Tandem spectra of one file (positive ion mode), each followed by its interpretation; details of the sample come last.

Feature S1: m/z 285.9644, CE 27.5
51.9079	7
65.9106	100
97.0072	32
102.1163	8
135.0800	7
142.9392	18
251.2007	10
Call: Reads as inorganic or metal-containing ion. A better scan would help confirm this. Estimated probability 0.78. The spectrum may be mixed. Elutes at 34.3 min.

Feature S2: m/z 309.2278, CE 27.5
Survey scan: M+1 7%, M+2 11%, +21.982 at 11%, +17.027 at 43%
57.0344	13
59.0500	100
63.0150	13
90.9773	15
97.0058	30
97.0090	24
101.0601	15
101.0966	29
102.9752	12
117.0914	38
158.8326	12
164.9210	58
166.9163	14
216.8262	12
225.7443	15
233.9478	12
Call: Ion formula probably C15H33O6+. A better scan would help confirm this. Much of the strong signal is not assigned to this ion. Elutes at 34.3 min.

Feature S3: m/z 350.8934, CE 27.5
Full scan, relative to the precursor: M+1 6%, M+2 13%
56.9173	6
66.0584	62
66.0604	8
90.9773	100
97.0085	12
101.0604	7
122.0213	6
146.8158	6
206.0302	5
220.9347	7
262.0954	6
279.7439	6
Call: Reads as inorganic or metal-containing ion. A better scan would help confirm this. Estimated probability 0.78. Elutes at 34.2 min.

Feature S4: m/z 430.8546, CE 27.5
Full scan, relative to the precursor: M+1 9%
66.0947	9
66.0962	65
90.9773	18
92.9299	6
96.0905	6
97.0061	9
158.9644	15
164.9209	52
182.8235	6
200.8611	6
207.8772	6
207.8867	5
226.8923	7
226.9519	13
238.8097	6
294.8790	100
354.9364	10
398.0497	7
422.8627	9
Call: Reads as inorganic or metal-containing ion. Estimated probability 0.80. Elutes at 34.2 min.

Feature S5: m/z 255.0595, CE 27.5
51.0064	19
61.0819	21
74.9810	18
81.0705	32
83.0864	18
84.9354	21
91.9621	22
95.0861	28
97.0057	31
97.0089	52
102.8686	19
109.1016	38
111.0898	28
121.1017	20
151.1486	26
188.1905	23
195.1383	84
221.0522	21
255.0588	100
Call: No confident formula. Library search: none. The spectrum may be mixed. Elutes at 34.3 min.

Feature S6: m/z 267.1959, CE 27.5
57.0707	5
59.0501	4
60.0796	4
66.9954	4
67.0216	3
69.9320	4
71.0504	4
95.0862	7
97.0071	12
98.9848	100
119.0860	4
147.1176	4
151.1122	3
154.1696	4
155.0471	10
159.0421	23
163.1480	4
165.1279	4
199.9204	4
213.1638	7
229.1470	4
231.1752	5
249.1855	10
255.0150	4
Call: C16H27O3+; most likely C16H26O3 as [M+H]+. No structure assigned. Much of the strong signal is not assigned to this ion. The spectrum may be mixed. Elutes at 34.4 min.

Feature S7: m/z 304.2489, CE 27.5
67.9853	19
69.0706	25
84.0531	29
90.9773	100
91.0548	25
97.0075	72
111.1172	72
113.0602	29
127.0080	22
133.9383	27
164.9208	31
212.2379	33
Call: Ion formula probably C16H34NO4+. This spectrum alone may not be enough to confirm it. The spectrum may be mixed. Elutes at 34.3 min.

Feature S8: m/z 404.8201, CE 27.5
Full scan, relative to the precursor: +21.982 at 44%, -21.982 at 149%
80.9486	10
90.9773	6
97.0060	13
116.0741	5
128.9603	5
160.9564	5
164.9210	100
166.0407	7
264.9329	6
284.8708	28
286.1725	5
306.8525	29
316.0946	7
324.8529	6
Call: Reads as inorganic or metal-containing ion. Estimated probability 0.80. Elutes at 34.1 min.

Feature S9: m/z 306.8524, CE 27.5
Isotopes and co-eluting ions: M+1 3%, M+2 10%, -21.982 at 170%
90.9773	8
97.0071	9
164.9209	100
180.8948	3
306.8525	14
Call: Reads as inorganic or metal-containing ion. Estimated probability 0.80. Elutes at 34.3 min.

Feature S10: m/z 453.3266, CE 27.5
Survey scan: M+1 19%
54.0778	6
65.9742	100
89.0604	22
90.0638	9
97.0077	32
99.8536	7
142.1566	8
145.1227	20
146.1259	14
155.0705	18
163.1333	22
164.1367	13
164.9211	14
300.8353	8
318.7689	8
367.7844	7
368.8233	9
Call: Composition C22H46NO8+; not identified further. What was isolated is the M+1 isotope of that ion. Elutes at 34.3 min.

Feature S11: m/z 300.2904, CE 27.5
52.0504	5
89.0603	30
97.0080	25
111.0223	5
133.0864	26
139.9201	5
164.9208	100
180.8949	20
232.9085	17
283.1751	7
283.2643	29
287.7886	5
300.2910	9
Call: Ion formula probably C18H38NO2+. Much of the strong signal is not assigned to this ion. The spectrum may be mixed. Elutes at 34.3 min.

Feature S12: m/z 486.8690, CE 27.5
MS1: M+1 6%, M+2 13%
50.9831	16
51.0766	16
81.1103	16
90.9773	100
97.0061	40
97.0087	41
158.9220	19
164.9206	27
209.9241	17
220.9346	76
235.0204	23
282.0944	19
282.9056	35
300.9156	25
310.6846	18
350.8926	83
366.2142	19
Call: Reads as inorganic or metal-containing ion. Estimated probability 0.80. Elutes at 34.3 min.

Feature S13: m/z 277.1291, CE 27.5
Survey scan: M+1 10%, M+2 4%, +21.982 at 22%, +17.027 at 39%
59.0501	4	C3H7O+
59.8922	4
97.0058	11
97.0090	11
98.9043	5
129.0186	9	C5H5O4+
133.0497	16	C5H9O4+
157.0499	100	C7H9O4+
217.1073	14	C10H17O5+
226.9522	5
229.0763	5
Call: [M+H]+ of C12H20O7, probably Triethyl citrate, CCOC(=O)CC(O)(CC(=O)OCC)C(=O)OCC. Likely class: Carboxylic acids and derivatives. Estimated probability 0.84. Elutes at 34.1 min.
Chance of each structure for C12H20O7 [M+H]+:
  0.84 Triethyl citrate, CCOC(=O)CC(O)(CC(=O)OCC)C(=O)OCC
  0.16 none of these

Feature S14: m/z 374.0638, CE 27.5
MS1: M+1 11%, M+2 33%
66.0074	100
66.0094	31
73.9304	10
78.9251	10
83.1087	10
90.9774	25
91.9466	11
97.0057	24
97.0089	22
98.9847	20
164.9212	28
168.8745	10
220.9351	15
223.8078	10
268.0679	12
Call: Reads as inorganic or metal-containing ion. A better scan would help confirm this. Estimated probability 0.78. Elutes at 34.3 min.

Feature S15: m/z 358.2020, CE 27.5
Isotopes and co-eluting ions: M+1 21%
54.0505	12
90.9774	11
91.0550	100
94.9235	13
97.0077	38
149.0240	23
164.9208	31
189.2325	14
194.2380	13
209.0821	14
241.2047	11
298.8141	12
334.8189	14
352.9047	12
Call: Ion formula probably C21H28NO4+. Much of the strong signal is not assigned to this ion. Elutes at 34.2 min.

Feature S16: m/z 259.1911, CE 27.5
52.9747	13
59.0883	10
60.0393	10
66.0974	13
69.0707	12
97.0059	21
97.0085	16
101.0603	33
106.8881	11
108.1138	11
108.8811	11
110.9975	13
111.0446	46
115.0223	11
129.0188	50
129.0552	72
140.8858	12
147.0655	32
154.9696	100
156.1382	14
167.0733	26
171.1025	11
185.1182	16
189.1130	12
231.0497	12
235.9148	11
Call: C14H27O4+; most likely C14H26O4 as [M+H]+. No structure assigned. The spectrum may be mixed. Elutes at 34.4 min.

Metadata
Sample origin: Homo sapiens
Instrument: Thermo Q Exactive Orbitrap
Study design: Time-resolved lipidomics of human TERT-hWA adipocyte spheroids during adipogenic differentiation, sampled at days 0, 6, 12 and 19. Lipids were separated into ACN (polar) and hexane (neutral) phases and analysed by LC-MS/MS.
Extract: hexane phase
Treatment: adipogenic differentiation cocktail
Strain: TERT-hWA
Material: Adipocyte spheroids
Method: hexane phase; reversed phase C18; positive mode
Time: day 12
Project: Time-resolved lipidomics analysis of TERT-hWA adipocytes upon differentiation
